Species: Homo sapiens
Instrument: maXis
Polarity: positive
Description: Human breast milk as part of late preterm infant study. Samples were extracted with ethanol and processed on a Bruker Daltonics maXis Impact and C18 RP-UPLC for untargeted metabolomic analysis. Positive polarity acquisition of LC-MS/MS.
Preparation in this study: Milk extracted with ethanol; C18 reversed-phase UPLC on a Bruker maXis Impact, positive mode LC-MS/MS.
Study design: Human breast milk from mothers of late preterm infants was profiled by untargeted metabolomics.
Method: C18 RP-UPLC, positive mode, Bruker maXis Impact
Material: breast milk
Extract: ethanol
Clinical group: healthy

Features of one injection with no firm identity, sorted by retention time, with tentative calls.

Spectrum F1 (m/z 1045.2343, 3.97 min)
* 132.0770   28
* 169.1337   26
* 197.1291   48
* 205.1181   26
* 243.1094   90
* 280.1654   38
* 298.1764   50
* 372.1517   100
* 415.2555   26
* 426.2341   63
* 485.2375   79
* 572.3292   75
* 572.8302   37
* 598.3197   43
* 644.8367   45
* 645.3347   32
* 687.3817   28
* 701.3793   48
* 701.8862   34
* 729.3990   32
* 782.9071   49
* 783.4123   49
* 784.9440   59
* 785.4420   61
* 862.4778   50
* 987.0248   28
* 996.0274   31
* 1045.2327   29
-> By mass alone: 169.1337 C9H17N2O+. Formula: undetermined. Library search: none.

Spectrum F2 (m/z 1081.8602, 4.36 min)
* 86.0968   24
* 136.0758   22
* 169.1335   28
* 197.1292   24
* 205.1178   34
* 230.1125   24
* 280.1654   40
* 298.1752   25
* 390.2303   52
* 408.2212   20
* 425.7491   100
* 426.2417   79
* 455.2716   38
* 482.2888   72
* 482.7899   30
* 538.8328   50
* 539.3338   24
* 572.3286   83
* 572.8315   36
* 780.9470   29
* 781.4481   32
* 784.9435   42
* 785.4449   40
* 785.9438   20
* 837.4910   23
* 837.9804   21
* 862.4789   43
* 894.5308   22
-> By mass alone: 169.1335 C9H17N2O+, 136.0758 C8H10NO+, 86.0968 C5H12N+. Often a marker: 136.0758 (tyrosine immonium), 86.0968 (leucine or isoleucine immonium); isomers are possible. Formula: undetermined. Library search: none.

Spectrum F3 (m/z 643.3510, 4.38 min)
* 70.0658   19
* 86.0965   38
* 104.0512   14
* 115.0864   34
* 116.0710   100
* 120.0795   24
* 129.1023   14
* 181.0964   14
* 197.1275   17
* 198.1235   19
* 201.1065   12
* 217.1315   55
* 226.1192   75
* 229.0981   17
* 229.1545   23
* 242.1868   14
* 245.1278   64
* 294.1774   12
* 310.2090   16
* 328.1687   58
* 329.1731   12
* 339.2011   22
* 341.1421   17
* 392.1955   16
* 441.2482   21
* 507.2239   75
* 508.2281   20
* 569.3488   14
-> By mass alone: 129.1023 C6H13N2O+, 116.0710 C5H10NO2+, 115.0864 C5H11N2O+, 86.0965 C5H12N+. Often a marker: 86.0965 (leucine or isoleucine immonium); isomers are possible. Formula: undetermined. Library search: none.

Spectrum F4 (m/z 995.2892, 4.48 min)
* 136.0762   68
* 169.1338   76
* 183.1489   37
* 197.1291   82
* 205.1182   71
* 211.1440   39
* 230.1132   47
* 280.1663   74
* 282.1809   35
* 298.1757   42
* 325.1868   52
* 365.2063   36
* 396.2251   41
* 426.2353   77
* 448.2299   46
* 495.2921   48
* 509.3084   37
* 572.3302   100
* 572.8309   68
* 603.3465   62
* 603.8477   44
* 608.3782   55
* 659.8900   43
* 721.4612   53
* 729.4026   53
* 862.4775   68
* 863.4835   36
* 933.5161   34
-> By mass alone: 169.1338 C9H17N2O+, 136.0762 C8H10NO+. Often a marker: 136.0762 (tyrosine immonium); isomers are possible. Formula: undetermined. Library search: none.

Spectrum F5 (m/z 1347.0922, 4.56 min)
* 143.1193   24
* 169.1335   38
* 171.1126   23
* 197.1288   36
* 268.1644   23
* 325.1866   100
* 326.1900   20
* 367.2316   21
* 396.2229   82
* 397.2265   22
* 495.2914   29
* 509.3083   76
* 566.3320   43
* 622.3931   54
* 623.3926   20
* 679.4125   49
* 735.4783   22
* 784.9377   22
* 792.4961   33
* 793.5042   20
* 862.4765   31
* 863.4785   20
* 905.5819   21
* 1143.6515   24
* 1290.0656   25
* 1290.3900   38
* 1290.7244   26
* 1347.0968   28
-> By mass alone: 171.1126 C8H15N2O2+, 169.1335 C9H17N2O+. Formula: undetermined. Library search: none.

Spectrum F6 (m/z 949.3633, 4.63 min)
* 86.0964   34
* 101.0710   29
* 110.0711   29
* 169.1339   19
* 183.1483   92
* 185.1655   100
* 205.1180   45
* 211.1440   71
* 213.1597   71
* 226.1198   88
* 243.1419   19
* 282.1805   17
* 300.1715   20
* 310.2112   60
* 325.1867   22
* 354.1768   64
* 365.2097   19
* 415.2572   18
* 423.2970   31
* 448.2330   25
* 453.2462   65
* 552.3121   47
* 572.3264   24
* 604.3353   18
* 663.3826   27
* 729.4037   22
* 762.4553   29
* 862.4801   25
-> By mass alone: 169.1339 C9H17N2O+, 110.0711 C5H8N3+, 101.0710 C4H9N2O+, 86.0964 C5H12N+. Often a marker: 110.0711 (histidine immonium), 86.0964 (leucine or isoleucine immonium); isomers are possible. Formula: undetermined. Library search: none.

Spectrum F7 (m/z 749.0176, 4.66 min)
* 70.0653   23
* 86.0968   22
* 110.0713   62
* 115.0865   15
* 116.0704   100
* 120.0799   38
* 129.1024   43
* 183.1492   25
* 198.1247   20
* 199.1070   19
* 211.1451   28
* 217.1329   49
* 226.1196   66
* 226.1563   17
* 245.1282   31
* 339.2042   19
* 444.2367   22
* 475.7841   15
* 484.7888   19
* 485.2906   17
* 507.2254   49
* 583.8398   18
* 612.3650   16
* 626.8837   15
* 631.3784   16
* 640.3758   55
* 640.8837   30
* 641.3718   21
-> By mass alone: 129.1024 C6H13N2O+, 116.0704 C5H10NO2+, 115.0865 C5H11N2O+, 110.0713 C5H8N3+, 86.0968 C5H12N+, 70.0653 C4H8N+. Often a marker: 110.0713 (histidine immonium), 86.0968 (leucine or isoleucine immonium), 70.0653 (proline immonium); isomers are possible. Formula: undetermined. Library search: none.

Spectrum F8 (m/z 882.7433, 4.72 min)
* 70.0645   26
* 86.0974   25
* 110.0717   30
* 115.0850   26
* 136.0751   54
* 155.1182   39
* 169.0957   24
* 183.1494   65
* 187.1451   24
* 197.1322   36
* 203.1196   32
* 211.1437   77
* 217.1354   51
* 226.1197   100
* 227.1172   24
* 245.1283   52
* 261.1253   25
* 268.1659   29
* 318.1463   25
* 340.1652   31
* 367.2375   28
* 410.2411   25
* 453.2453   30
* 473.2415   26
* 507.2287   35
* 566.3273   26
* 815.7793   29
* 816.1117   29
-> By mass alone: 155.1182 C8H15N2O+, 110.0717 C5H8N3+. Often a marker: 110.0717 (histidine immonium); isomers are possible. Formula: undetermined. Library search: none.

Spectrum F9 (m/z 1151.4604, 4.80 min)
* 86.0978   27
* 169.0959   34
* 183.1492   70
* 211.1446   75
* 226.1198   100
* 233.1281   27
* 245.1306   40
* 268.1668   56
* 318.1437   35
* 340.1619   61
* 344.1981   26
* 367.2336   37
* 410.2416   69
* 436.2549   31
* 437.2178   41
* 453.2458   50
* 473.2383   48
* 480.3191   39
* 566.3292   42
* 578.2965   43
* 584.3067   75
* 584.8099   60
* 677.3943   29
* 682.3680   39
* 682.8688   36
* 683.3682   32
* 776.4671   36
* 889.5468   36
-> Formula: undetermined. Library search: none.

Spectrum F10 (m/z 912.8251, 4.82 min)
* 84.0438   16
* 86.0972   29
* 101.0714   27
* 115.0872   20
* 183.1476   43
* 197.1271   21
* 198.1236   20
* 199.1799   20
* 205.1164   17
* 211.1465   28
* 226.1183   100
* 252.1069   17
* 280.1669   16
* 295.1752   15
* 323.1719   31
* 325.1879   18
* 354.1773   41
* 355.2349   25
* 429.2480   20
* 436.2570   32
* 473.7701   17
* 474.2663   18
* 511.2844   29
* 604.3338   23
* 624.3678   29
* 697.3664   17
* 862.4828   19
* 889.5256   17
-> By mass alone: 115.0872 C5H11N2O+, 101.0714 C4H9N2O+. Formula: undetermined. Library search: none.

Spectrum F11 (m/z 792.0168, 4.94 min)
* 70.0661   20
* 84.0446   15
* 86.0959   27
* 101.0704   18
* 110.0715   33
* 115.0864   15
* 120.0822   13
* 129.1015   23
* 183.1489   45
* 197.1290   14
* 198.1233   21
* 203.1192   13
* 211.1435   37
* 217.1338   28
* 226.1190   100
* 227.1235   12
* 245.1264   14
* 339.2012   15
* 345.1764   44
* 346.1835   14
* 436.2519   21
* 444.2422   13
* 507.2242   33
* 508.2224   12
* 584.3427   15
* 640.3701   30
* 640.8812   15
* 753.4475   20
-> By mass alone: 115.0864 C5H11N2O+, 110.0715 C5H8N3+, 84.0446 C4H6NO+. Often a marker: 110.0715 (histidine immonium), 84.0446 (glutamate or glutamine fragment); isomers are possible. Formula: undetermined. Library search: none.

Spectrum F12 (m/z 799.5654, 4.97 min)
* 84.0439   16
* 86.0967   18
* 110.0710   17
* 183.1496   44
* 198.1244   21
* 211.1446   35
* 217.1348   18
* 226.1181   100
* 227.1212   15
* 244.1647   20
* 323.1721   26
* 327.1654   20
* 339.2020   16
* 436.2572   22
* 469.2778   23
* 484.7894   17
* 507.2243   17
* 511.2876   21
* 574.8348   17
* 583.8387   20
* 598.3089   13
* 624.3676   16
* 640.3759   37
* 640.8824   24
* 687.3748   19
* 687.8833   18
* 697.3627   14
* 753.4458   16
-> By mass alone: 110.0710 C5H8N3+, 86.0967 C5H12N+. Often a marker: 110.0710 (histidine immonium), 86.0967 (leucine or isoleucine immonium); isomers are possible. Formula: undetermined. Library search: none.

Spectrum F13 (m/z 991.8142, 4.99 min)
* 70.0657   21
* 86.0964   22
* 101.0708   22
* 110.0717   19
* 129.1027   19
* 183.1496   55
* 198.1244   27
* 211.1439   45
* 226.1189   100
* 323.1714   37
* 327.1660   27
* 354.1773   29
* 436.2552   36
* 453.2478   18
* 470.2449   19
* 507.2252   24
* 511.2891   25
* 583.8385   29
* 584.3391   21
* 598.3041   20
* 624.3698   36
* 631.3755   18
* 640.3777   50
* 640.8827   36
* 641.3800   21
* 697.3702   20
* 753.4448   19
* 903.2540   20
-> By mass alone: 129.1027 C6H13N2O+, 110.0717 C5H8N3+, 101.0708 C4H9N2O+, 86.0964 C5H12N+, 70.0657 C4H8N+. Often a marker: 110.0717 (histidine immonium), 86.0964 (leucine or isoleucine immonium), 70.0657 (proline immonium); isomers are possible. Formula: undetermined. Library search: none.

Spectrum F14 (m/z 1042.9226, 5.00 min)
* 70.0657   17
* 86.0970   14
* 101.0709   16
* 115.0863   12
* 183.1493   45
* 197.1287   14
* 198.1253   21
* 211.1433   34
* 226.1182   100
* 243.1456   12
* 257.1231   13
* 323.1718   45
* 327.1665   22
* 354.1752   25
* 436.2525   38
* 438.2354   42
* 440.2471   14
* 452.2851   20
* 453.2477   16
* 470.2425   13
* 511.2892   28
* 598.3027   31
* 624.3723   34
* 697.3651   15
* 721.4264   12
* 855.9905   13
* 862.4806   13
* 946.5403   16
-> By mass alone: 115.0863 C5H11N2O+, 101.0709 C4H9N2O+, 86.0970 C5H12N+, 70.0657 C4H8N+. Often a marker: 70.0657 (proline immonium); isomers are possible. Formula: undetermined. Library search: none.

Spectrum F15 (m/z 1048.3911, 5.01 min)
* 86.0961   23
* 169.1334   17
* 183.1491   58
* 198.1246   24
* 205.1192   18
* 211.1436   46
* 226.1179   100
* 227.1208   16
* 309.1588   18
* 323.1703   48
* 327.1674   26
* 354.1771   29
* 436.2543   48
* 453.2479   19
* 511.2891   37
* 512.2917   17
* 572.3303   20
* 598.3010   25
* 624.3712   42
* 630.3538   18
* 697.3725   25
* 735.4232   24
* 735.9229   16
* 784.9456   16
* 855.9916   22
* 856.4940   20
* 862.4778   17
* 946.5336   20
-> By mass alone: 169.1334 C9H17N2O+, 86.0961 C5H12N+. Often a marker: 86.0961 (leucine or isoleucine immonium); isomers are possible. Formula: undetermined. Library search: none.
